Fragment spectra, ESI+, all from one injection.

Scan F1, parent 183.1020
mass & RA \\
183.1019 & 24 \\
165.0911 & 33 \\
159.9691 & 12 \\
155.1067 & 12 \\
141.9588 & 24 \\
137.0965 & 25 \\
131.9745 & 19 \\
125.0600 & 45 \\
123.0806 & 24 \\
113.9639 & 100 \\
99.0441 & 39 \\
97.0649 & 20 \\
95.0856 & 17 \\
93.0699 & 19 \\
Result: Likely formula C10H14O3 ([M+H]+, ion C10H15O3+). Confidence 0.85. Retention time: 1.8 min.
Annotated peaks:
183.1019 precursor
165.0911 C10H13O2+ (loss of H2O)
155.1067 C9H15O2+ (loss of CO)
137.0965 C9H13O+ (loss of CH2O2)
125.0600 C7H9O2+ (loss of C3H6O)
123.0806 C8H11O+ (loss of C2H4O2)
99.0441 C5H7O2+ (loss of C5H8O)
97.0649 C6H9O+ (loss of C4H6O2)
95.0856 C7H11+ (loss of C3H4O3)
93.0699 C7H9+ (loss of C3H6O3)

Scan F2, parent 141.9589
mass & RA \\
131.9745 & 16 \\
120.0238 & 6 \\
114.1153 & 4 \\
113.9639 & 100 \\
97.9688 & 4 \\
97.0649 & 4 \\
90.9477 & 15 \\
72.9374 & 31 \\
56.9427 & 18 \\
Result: Reads as inorganic or metal-containing ion. Confidence 0.80. Retention time: 1.7 min.

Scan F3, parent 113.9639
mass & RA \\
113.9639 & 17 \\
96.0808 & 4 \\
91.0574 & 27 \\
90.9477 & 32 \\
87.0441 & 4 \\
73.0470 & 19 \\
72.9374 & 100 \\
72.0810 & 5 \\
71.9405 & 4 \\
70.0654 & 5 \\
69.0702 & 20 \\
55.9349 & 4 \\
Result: Reads as iron adduct ion (FeC2H4NO+). Confidence 0.97. Retention time: 1.8 min.

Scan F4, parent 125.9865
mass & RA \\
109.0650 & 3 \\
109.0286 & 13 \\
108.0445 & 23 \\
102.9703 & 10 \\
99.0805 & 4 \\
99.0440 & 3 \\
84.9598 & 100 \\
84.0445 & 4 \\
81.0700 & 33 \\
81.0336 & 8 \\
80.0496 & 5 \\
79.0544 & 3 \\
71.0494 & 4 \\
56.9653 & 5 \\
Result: Reads as calcium adduct ion (CaC3H4NO2+). Confidence 0.65. Retention time: 1.7 min.

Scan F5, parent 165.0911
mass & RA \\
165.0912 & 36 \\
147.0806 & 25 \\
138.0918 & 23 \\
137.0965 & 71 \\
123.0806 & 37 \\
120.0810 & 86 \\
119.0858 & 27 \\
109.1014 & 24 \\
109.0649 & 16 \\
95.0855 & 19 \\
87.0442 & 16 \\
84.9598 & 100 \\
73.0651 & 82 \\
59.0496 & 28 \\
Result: Precursor loses H2O to 147.0806, CO to 137.0965, C2H2O to 123.0806, CH2O2 to 119.0858. By mass alone: 137.0965 C9H13O+, 123.0806 C8H11O+, 120.0810 C8H10N+, 119.0858 C9H11+, 109.1014 C8H13+, 109.0649 C7H9O+, 95.0855 C7H11+, 87.0442 C4H7O2+, 73.0651 C4H9O+, 59.0496 C3H7O+. Retention time: 1.8 min.

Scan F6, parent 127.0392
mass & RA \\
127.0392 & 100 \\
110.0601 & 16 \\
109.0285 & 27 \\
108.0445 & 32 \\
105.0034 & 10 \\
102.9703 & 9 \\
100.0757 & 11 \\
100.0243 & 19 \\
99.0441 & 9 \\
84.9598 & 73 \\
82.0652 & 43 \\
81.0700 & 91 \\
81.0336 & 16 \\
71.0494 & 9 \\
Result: Tentative composition C6H7O3+. This scan alone may not settle the call. Much of the strong signal is not assigned to this ion. Retention time: 1.7 min.

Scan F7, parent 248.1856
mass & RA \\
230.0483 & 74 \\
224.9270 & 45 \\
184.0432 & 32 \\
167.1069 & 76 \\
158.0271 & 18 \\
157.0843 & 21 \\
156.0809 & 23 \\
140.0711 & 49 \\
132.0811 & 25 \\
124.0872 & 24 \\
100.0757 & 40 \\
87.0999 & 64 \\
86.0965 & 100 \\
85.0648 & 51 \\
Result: Tentative composition C12H26NO4+. Retention time: 1.8 min.

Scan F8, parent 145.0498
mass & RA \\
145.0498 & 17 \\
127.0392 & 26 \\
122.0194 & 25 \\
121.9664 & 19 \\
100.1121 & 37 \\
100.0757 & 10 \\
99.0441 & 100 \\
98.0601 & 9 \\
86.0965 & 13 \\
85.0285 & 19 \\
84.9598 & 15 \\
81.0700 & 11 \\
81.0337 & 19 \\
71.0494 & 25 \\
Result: Precursor loses H2O to 127.0392, CH2O2 to 99.0441, CH2O2 + H2O to 81.0337, C2H2O3 to 71.0494. By mass alone: 127.0392 C6H7O3+, 99.0441 C5H7O2+, 85.0285 C4H5O2+, 81.0337 C5H5O+, 71.0494 C4H7O+. Retention time: 1.8 min.

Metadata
Organism: Homo sapiens
Mass spectrometer: Q Exactive
Study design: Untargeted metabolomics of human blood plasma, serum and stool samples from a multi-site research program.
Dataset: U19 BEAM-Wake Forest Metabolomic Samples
